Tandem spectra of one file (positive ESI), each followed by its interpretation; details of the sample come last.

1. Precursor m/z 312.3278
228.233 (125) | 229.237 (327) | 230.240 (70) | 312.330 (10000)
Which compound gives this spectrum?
Ion formula probably C20H42NO+. This ion alone may not settle the call. Observed at 627 s.

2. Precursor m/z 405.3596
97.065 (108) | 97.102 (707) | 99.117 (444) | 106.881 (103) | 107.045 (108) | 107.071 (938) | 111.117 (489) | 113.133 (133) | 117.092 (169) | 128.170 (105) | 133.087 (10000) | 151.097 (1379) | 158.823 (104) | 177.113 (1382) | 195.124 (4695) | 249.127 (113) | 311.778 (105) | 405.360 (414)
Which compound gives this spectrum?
Likely formula C23H48O5 ([M+H]+, ion C23H49O5+). Class: Organooxygen compounds. Observed at 628 s.
Ranked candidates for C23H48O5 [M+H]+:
  0.30 2-[2-[2-(2-pentadecoxyethoxy)ethoxy]ethoxy]ethanol, CCCCCCCCCCCCCCCOCCOCCOCCOCCO
  0.70 none of these
Assigned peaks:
  m/z 97.102 C7H13+
  m/z 99.117 C7H15+
  m/z 107.071 C4H11O3+
  m/z 111.117 C8H15+
  m/z 151.097 C6H15O4+
  m/z 195.124 C8H19O5+
  m/z 405.360 C23H49O5+ precursor

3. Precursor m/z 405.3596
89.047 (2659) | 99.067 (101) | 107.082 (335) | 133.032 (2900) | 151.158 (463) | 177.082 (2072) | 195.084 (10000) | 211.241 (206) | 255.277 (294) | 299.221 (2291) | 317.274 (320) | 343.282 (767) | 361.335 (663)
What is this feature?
Composition C23H49O5+; not identified further. A better scan would help confirm this. Much of the strong signal is not assigned to this ion. Observed at 628 s.

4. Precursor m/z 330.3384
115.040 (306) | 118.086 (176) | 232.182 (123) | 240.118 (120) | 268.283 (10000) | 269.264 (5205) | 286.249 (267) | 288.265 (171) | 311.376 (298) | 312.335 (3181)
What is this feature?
Ion formula probably C20H44NO2+. Much of the strong signal is not assigned to this ion. Observed at 629 s.

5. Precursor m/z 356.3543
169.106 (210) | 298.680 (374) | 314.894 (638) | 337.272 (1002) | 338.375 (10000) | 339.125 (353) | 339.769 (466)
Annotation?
Ion formula probably C22H46NO2+. Much of the strong signal is not assigned to this ion. Observed at 632 s.

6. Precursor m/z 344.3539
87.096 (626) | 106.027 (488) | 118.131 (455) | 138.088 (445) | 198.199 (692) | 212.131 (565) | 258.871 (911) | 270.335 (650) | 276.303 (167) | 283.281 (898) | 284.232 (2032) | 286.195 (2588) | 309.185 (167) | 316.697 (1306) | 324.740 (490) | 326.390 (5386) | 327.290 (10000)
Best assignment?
Ion formula probably C21H46NO2+. Much of the strong signal is not assigned to this ion. Observed at 635 s.

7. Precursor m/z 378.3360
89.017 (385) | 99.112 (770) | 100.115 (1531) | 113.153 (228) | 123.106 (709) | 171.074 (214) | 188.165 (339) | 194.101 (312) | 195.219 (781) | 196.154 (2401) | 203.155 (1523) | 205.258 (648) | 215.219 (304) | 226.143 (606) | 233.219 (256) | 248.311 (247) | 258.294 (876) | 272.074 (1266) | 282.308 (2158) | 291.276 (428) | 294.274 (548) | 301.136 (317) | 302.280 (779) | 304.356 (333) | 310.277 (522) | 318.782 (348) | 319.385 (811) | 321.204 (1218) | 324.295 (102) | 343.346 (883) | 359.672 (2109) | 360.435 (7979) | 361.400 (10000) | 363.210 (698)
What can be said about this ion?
Composition C22H45NNaO2+; not identified further. This ion alone may not settle the call. Much of the strong signal is not assigned to this ion. Observed at 637 s.

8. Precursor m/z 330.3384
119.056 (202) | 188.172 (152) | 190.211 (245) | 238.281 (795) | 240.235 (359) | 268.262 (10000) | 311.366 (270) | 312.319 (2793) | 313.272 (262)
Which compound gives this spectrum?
Ion formula probably C20H44NO2+. Observed at 639 s.

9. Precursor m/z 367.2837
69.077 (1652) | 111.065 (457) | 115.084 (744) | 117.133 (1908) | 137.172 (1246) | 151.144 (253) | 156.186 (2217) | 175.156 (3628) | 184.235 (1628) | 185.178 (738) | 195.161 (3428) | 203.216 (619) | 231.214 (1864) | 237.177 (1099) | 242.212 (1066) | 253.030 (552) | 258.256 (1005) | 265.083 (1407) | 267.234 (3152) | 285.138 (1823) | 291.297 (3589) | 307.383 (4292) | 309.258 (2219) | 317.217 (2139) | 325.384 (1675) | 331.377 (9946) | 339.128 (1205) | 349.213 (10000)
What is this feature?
Composition C20H40NaO4+; not identified further. This ion alone may not settle the call. Much of the strong signal is not assigned to this ion. Observed at 640 s.

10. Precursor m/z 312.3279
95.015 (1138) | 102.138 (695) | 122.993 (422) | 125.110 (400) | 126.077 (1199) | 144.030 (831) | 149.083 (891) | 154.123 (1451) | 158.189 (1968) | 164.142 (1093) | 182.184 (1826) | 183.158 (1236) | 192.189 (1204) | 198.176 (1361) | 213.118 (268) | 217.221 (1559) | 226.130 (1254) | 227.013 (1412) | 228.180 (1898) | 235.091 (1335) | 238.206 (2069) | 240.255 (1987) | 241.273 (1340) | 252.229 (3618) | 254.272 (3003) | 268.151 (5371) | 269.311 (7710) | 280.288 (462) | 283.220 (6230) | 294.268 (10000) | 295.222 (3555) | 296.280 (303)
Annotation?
Ion formula probably C20H42NO+. A better scan would help confirm this. Much of the strong signal is not assigned to this ion. Observed at 640 s.

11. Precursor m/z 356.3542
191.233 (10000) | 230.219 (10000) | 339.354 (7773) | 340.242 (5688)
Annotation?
Composition C22H46NO2+; not identified further. Much of the strong signal is not assigned to this ion. Observed at 642 s.

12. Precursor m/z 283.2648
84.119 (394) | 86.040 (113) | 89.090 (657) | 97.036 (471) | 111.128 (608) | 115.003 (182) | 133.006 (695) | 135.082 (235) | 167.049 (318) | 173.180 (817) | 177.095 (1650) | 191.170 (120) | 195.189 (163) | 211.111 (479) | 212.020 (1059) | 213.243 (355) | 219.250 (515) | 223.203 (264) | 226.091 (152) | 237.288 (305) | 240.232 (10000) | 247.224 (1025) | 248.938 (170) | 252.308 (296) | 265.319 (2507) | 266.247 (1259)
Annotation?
Ion formula probably C18H35O2+. A better scan would help confirm this. Much of the strong signal is not assigned to this ion. Observed at 642 s.

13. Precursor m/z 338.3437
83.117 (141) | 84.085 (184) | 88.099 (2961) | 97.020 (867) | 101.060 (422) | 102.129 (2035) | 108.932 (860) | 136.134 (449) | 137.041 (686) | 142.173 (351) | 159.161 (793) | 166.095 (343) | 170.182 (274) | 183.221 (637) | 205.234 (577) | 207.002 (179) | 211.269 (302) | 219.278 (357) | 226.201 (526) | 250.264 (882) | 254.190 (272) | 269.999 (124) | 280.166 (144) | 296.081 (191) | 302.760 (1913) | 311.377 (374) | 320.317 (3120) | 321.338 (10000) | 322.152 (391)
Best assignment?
Ion formula probably C22H44NO+. A better scan would help confirm this. Observed at 645 s.

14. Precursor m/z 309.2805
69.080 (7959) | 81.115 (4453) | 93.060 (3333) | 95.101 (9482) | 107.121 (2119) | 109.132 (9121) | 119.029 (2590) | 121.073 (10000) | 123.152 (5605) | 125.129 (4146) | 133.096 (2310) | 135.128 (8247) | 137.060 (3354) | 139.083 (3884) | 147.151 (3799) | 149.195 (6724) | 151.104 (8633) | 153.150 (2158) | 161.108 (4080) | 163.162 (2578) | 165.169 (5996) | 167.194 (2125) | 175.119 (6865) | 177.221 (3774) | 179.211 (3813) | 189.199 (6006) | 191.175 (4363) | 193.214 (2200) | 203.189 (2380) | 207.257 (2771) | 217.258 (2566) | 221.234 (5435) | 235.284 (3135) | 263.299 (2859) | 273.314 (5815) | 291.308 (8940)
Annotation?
Ion formula probably C20H37O2+. Much of the strong signal is not assigned to this ion. Observed at 647 s.

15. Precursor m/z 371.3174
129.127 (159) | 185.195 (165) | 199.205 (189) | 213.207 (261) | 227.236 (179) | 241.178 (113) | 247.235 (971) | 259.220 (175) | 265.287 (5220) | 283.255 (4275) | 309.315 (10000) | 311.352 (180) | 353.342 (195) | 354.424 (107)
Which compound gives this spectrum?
Ion formula probably C22H43O4+. A better scan would help confirm this. Observed at 647 s.

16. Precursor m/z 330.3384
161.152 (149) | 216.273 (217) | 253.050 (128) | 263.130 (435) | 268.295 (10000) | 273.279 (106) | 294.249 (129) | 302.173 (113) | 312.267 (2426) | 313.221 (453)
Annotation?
Ion formula probably C20H44NO2+. Much of the strong signal is not assigned to this ion. Observed at 649 s.

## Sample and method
Species: Homo sapiens
Mass spectrometer: LTQ Orbitrap Velos
Preparation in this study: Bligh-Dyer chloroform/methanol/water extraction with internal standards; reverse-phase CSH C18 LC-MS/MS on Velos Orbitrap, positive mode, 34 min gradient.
Material: cells
Time: 48 h
Treatment: viral protein S plasmid
Strain: HEK293T
Dataset: A global lipid map reveals host dependency factors conserved across SARS-CoV-2 variants
